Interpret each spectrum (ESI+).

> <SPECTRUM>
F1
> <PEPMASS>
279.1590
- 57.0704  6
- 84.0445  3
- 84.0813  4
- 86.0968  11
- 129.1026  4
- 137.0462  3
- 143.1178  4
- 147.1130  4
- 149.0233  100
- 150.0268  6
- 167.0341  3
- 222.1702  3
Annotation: Low-mass fragments fit 86.0968 C5H12N+, 57.0704 C4H9+. tR 6.9 min.

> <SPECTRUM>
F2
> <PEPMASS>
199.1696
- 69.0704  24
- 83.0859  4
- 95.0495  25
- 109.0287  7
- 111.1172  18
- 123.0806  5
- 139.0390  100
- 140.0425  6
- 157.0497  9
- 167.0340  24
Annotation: Ion formula probably C12H23O2+. This spectrum alone may not be enough to confirm it. Some main peaks are unassigned, so the spectrum may be mixed. tR 7.0 min.

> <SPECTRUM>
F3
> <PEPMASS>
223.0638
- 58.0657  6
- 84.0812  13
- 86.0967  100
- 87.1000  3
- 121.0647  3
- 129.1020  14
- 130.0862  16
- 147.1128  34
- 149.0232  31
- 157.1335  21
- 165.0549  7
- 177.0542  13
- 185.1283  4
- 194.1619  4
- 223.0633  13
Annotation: Low-mass fragments fit 84.0812 C5H10N+, 58.0657 C3H8N+. tR 7.0 min.

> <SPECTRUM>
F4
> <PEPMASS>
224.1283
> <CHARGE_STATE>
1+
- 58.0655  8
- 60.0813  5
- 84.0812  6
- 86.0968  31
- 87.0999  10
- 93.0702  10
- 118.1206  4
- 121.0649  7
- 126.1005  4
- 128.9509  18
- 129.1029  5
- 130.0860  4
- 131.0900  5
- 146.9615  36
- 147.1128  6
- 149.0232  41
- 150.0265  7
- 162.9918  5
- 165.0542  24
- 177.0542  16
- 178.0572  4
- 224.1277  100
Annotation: Ion formula probably C12H18NO3+. This spectrum alone may not be enough to confirm it. tR 7.0 min.

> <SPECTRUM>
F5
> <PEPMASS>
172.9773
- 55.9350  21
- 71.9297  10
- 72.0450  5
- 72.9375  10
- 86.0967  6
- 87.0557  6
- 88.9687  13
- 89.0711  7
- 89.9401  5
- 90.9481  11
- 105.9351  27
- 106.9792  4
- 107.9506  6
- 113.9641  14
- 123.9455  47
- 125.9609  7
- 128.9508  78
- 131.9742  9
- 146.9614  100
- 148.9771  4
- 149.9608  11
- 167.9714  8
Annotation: Reads as inorganic or metal-containing ion. tR 7.1 min.

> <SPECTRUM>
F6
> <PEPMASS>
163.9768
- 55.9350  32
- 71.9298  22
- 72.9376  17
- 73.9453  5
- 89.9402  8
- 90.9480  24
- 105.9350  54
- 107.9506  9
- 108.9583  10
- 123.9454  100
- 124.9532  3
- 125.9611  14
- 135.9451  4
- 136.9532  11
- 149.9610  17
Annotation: Reads as inorganic or metal-containing ion. tR 7.1 min.

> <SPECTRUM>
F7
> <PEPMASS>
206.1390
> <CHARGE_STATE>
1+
- 58.0248  5
- 58.0658  7 [C3H8N+]
- 76.0761  87 [C3H10NO+]
- 81.0343  7 [C5H5O+]
- 95.0489  6 [C6H7O+]
- 95.0860  12 [C7H11+]
- 102.0553  29 [C4H8NO2+]
- 121.1011  15
- 127.0341  8
- 135.1169  7
- 143.9043  6
- 149.0234  13
- 149.1321  10
- 170.1177  18 [C9H16NO2+]
- 177.9563  7
- 184.0390  6
- 188.1284  40 [C9H18NO3+]
- 191.1427  46
- 191.9732  9
- 206.1387  100 [precursor]
Annotation: [M+H]+ of C9H19NO4; probably Dexpanthenol, CC(C)(CO)C(O)C(=O)NCCCO or a near isomer. tR 7.1 min.
Structure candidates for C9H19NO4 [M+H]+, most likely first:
- Dexpanthenol, CC(C)(CO)C(O)C(=O)NCCCO (42%)
- other (58%)

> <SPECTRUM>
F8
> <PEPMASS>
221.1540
- 57.0706  27 [C4H9+]
- 69.0704  8 [C5H9+]
- 72.0448  6
- 83.0858  11 [C6H11+]
- 85.0652  7 [C5H9O+]
- 90.0554  100
- 109.1013  8 [C8H13+]
- 111.0808  27 [C7H11O+]
- 116.0342  17
- 121.0648  11 [C8H9O+]
- 124.0757  8
- 137.0956  14 [C9H13O+]
- 153.0910  14 [C9H13O2+]
- 165.0909  20 [C10H13O2+]
- 175.1478  16 [C13H19+]
- 178.1225  7
- 184.0970  22
- 193.1589  44 [C13H21O+]
- 202.1075  34
- 203.1106  11
- 203.1421  6
- 221.1532  30 [precursor]
Annotation: Ion C14H21O2+, likely [M+H]+ of C14H20O2; structure open. tR 7.2 min.
Structure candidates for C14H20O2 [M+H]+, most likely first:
- 2,6-Di-tert-butyl-1,4-benzoquinone, CC(C)(C)C1=CC(=O)C=C(C(C)(C)C)C1=O (11%)
- 3,5-Di-tert-butyl-o-benzoquinone, CC(C)(C)C1=CC(=O)C(=O)C(C(C)(C)C)=C1 (5%)
- other (84%)

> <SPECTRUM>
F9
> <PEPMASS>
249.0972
- 57.0342  6 [C3H5O+]
- 67.0548  4 [C5H7+]
- 75.0445  5 [C3H7O2+]
- 86.0968  8
- 93.0553  7 [C3H9O3+]
- 111.0444  43 [C6H7O2+]
- 115.0392  6 [C5H7O3+]
- 129.0547  10 [C6H9O3+]
- 139.0396  8 [C7H7O3+]
- 157.0497  100 [C7H9O4+]
- 158.0534  5
- 175.0598  6 [C7H11O5+]
- 191.8788  3
- 231.0866  6 [C10H15O6+]
Annotation: Ion C10H17O7+, likely [M+H]+ of C10H16O7; structure open. tR 7.2 min.

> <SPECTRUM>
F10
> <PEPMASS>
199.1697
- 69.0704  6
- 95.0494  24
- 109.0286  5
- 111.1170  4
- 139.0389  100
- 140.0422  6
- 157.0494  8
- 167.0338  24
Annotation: Low-mass fragments fit 69.0704 C5H9+. tR 7.3 min.

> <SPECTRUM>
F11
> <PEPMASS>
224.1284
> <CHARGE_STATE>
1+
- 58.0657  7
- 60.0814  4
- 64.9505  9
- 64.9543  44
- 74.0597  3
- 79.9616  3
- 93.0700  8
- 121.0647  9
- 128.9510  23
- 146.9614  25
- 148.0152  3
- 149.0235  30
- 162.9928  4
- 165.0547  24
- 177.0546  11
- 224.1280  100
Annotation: Ion formula probably C12H18NO3+. This spectrum alone may not be enough to confirm it. Some main peaks are unassigned, so the spectrum may be mixed. tR 7.4 min.

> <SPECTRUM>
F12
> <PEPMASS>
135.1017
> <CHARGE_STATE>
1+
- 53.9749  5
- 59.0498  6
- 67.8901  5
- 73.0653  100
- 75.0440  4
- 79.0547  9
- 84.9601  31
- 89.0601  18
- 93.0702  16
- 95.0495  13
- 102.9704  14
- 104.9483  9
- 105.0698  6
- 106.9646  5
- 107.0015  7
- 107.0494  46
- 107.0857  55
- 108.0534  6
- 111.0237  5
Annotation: [M+H]+ of C6H14O3; a weak lead is 2-(2-Ethoxyethoxy)ethanol, CCOCCOCCO or something close to it. tR 7.4 min.

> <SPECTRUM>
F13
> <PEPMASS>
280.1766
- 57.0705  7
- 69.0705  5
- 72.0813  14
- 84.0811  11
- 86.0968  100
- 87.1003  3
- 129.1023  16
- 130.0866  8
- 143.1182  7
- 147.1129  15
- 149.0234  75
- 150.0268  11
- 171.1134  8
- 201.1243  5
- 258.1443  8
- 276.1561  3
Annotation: Low-mass fragments fit 171.1134 C8H15N2O2+, 147.1129 C6H15N2O2+, 143.1182 C7H15N2O+, 130.0866 C6H12NO2+, 129.1023 C6H13N2O+, 86.0968 C5H12N+, 84.0811 C5H10N+, 72.0813 C4H10N+, 57.0705 C4H9+. tR 7.5 min.

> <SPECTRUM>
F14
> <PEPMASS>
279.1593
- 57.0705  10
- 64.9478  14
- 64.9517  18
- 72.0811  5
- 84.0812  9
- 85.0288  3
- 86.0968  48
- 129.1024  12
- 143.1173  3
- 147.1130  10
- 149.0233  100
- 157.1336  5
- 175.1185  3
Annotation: Low-mass fragments fit 157.1336 C8H17N2O+, 147.1130 C6H15N2O2+, 129.1024 C6H13N2O+, 86.0968 C5H12N+, 84.0812 C5H10N+, 72.0811 C4H10N+, 57.0705 C4H9+. tR 7.5 min.

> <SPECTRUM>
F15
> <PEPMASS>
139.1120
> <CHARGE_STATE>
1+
- 55.0184  9 [C3H3O+]
- 55.0549  16 [C4H7+]
- 65.0390  7 [C5H5+]
- 69.0340  33 [C4H5O+]
- 69.0704  30 [C5H9+]
- 70.9423  10
- 81.0702  18 [C6H9+]
- 82.0733  7
- 83.0494  54 [C5H7O+]
- 83.0858  20 [C6H11+]
- 93.0700  30 [C7H9+]
- 95.0493  8 [C6H7O+]
- 95.0860  11 [C7H11+]
- 97.0650  17 [C6H9O+]
- 107.0131  8
- 109.0286  44
- 111.0230  8
- 111.0803  6 [C7H11O+]
- 121.0285  100
- 121.1013  29 [C9H13+]
- 129.9785  8
- 139.1117  90 [precursor]
Annotation: Ion formula C9H15O+; adduct and structure open. tR 7.6 min.

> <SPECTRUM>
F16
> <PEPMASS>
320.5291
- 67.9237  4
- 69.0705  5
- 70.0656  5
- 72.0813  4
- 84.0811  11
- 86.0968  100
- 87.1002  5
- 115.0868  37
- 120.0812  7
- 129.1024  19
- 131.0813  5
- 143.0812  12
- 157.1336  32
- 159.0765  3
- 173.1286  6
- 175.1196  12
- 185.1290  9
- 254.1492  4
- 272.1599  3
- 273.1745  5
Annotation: Low-mass fragments fit 120.0812 C8H10N+, 115.0868 C5H11N2O+, 86.0968 C5H12N+, 84.0811 C5H10N+. tR 7.7 min.

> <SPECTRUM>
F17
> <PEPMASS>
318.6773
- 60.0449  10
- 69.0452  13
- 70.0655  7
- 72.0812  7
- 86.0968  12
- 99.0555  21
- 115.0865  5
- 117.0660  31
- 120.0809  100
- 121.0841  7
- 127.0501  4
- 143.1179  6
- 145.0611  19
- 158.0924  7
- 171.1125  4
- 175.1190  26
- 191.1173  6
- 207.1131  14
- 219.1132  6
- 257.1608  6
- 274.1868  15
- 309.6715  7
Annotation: Low-mass fragments fit 117.0660 C4H9N2O2+, 99.0555 C4H7N2O+, 86.0968 C5H12N+, 72.0812 C4H10N+, 70.0655 C4H8N+, 69.0452 C3H5N2+, 60.0449 C2H6NO+. tR 7.7 min.

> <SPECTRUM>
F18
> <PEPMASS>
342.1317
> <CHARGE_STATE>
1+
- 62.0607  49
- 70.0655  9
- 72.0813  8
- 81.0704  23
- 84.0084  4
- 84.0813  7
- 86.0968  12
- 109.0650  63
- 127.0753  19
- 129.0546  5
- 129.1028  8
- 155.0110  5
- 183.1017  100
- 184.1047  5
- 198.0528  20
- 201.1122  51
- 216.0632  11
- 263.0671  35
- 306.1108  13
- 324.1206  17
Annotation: Losses from the precursor: 2 H2O to 306.1108, C2H8NO4P to 201.1122. Ranked ion formulas (unconfirmed): C12H25NO8P+ 0.78. If right, neutral C12H24NO8P, [M+H]+. Assuming C12H25NO8P+: fragments: 324.1206 C12H23NO7P+, 306.1108 C12H21NO6P+, 216.0632 C5H15NO6P+, 201.1122 C10H17O4+, 198.0528 C5H13NO5P+, 183.1017 C10H15O3+, 155.0110 C3H8O5P+, 129.0546 C6H9O3+, 127.0753 C7H11O2+, 109.0650 C7H9O+, 86.0968 C5H12N+, 84.0813 C5H10N+, 81.0704 C6H9+, 72.0813 C4H10N+, 70.0655 C4H8N+, 62.0607 C2H8NO+. tR 7.7 min.

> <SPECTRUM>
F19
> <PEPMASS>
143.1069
- 55.0549  66 [C4H7+]
- 55.9349  23
- 57.0704  16 [C4H9+]
- 59.0499  12 [C3H7O+]
- 69.0704  100 [C5H9+]
- 71.0496  16 [C4H7O+]
- 73.0653  15 [C4H9O+]
- 75.9456  9
- 83.0859  53 [C6H11+]
- 84.9601  59
- 85.0653  9 [C5H9O+]
- 97.1016  53 [C7H13+]
- 102.9704  18
- 107.0856  9 [C8H11+]
- 114.9562  10
- 116.9721  74
- 117.9797  25
- 125.0964  18 [C8H13O+]
- 128.9507  12
- 132.9664  10
- 133.9748  9
- 143.1067  19 [precursor]
Annotation: Ion C8H15O2+, likely [M+H]+ of C8H14O2; structure open. tR 7.7 min.

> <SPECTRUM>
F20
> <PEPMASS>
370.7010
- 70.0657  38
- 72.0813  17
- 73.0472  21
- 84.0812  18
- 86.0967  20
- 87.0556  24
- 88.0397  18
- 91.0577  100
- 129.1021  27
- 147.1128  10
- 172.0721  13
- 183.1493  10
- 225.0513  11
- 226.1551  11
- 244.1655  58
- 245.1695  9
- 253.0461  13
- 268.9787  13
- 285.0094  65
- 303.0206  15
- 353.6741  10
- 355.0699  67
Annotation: Low-mass fragments fit 147.1128 C6H15N2O2+, 88.0397 C3H6NO2+, 87.0556 C3H7N2O+, 86.0967 C5H12N+, 84.0812 C5H10N+, 72.0813 C4H10N+, 70.0657 C4H8N+. tR 7.8 min.

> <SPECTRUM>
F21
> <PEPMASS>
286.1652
- 57.0704  4
- 71.0858  7 [C5H11+]
- 86.0967  11 [C5H12N+]
- 100.0760  7 [C5H10NO+]
- 128.0706  100 [C6H10NO2+]
- 129.0740  3
- 147.1127  4
- 159.1380  4
- 286.1644  15 [precursor]
Annotation: Ion formula probably C14H24NO5+. This spectrum alone may not be enough to confirm it. tR 7.8 min.

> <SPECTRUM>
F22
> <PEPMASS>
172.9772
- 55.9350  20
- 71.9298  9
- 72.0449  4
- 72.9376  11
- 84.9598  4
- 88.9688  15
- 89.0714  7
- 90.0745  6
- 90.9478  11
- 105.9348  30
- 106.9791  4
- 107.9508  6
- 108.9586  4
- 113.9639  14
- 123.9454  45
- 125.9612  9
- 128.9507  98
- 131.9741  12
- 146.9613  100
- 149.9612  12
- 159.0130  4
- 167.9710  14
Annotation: Reads as inorganic or metal-containing ion. tR 7.8 min.

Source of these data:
Organism or sample type: Pavona decussata
MS platform: ThermoTM Q-ExactiveTM mass spectrometer
Study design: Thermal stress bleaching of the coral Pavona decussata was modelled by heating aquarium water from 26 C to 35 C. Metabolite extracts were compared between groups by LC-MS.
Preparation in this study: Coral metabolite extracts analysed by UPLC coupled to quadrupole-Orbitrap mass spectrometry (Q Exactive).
Material: coral
Project: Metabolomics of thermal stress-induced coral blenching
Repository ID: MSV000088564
